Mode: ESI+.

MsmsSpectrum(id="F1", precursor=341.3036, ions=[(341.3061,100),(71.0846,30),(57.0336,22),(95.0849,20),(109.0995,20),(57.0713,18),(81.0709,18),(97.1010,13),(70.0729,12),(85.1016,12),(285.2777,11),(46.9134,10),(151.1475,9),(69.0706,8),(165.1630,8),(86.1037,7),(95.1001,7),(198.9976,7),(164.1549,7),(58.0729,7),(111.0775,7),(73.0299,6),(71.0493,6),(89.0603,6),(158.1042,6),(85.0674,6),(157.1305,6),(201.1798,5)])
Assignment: A weak lead: MG 18:0, C21H42O4, [M+H-H2O]+. Retention time: 26.2 min.

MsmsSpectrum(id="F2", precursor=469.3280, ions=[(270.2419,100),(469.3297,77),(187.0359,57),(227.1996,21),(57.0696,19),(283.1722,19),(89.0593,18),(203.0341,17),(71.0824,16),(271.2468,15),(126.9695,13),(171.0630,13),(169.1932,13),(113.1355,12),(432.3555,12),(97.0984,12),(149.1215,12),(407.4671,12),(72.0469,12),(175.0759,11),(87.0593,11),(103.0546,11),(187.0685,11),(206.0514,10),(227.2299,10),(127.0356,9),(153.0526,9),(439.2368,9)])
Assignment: Best ion formula, uncertain: C28H46NaO4+. Another ion of the same compound would help confirm this. Some main peaks are unassigned, so the spectrum may be mixed. Retention time: 26.3 min.

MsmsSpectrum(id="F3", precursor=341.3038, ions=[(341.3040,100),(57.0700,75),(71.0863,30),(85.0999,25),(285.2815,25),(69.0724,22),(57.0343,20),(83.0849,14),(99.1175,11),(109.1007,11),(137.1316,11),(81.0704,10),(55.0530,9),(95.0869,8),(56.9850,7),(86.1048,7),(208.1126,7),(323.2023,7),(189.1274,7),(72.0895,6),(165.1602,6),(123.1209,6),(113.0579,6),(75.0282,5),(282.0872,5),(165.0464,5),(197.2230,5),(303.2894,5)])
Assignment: Composition C21H41O3+; not identified further. This scan alone may not settle the call. Confidence 0.98. Retention time: 26.3 min.
Peaks:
- m/z 57.0700 C4H9+
- m/z 71.0863 C5H11+
- m/z 81.0704 C6H9+
- m/z 83.0849 C6H11+
- m/z 85.0999 C6H13+
- m/z 109.1007 C8H13+
- m/z 137.1316 C10H17+
- m/z 303.2894 C18H39O3+ loss of C3H2
- m/z 341.3040 precursor

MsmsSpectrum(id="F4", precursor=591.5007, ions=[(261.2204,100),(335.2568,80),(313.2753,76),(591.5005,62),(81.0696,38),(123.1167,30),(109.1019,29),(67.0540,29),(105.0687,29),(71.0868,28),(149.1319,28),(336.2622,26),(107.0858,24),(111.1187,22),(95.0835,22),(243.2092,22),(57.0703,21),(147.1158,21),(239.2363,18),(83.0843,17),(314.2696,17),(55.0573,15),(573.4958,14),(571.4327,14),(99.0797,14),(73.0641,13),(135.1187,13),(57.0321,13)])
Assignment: Low-mass fragments fit 149.1319 C11H17+, 147.1158 C11H15+, 123.1167 C9H15+, 107.0858 C8H11+, 105.0687 C8H9+, 81.0696 C6H9+, 67.0540 C5H7+, 57.0703 C4H9+. Retention time: 26.3 min.

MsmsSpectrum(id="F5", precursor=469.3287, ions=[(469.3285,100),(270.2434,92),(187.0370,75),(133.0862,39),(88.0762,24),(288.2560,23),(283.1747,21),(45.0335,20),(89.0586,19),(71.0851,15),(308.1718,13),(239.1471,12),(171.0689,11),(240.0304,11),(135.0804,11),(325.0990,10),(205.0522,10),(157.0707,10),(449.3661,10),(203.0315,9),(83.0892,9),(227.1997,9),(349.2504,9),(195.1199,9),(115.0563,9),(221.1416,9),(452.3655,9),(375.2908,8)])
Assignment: Best ion formula, uncertain: C28H46NaO4+. Another ion of the same compound would help confirm this. Retention time: 26.3 min.

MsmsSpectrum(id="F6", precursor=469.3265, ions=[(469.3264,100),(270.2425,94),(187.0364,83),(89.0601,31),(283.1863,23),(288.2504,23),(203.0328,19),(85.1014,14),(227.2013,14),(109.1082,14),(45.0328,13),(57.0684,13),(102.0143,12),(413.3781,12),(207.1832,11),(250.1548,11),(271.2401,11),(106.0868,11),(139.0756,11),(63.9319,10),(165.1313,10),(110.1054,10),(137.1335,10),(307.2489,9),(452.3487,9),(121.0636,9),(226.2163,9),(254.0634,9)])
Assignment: Low-mass fragments fit 139.0756 C8H11O2+, 106.0868 C4H12NO2+, 89.0601 C4H9O2+, 85.1014 C6H13+, 45.0328 C2H5O+. Often a marker: 89.0601 (polyethylene glycol unit); isomers are possible. Retention time: 26.3 min.

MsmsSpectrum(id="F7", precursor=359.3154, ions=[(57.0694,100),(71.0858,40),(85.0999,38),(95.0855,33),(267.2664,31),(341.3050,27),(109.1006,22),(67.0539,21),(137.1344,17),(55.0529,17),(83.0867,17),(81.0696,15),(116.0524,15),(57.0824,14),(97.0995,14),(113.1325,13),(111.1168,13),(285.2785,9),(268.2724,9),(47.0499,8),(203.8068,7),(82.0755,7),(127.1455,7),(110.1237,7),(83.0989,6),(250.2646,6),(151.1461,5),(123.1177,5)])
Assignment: A weak lead: MG 18:0, C21H42O4, [M+H]+. Confidence 0.69. Retention time: 26.3 min.
Peaks:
- m/z 47.0499 C2H7O+
- m/z 57.0694 C4H9+
- m/z 67.0539 C5H7+
- m/z 71.0858 C5H11+
- m/z 81.0696 C6H9+
- m/z 95.0855 C7H11+
- m/z 109.1006 C8H13+
- m/z 111.1168 C8H15+
- m/z 113.1325 C8H17+
- m/z 267.2664 C18H35O+ loss of C3H8O3
- m/z 285.2785 C18H37O2+ loss of C3H6O2
- m/z 341.3050 C21H41O3+ loss of H2O

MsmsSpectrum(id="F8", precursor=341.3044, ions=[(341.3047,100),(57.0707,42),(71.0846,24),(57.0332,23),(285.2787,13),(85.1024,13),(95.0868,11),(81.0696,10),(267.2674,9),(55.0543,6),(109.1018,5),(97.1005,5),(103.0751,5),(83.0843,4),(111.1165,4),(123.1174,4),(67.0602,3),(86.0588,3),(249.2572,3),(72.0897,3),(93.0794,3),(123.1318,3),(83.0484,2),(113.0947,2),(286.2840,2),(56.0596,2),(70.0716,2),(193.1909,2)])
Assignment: Likely the lipid MG 18:0 (C21H42O4, [M+H-H2O]+). Confidence 0.77. Retention time: 26.3 min.
Peaks:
- m/z 55.0543 C4H7+
- m/z 57.0332 C3H5O+
- m/z 57.0707 C4H9+
- m/z 71.0846 C5H11+
- m/z 81.0696 C6H9+
- m/z 83.0484 C5H7O+
- m/z 83.0843 C6H11+
- m/z 97.1005 C7H13+
- m/z 103.0751 C5H11O2+
- m/z 109.1018 C8H13+
- m/z 111.1165 C8H15+
- m/z 113.0947 C7H13O+
- m/z 123.1174 C9H15+
- m/z 249.2572 C18H33+ loss of C3H8O3
- m/z 267.2674 C18H35O+ loss of C3H6O2
- m/z 285.2787 C18H37O2+ loss of C3H4O
- m/z 341.3047 precursor

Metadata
Sample origin: Nepenthes x ventrata
Instrument: Bruker Daltonics maXis series
Preparation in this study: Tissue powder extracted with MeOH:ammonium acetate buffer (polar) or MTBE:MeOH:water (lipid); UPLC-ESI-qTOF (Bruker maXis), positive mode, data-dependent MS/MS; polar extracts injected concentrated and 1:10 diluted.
Time: 72 h
Treatment: untreated (no prey)
Method: concentrated injection, positive mode
Extract: polar (methanol buffer)
Material: leaf blade
Study: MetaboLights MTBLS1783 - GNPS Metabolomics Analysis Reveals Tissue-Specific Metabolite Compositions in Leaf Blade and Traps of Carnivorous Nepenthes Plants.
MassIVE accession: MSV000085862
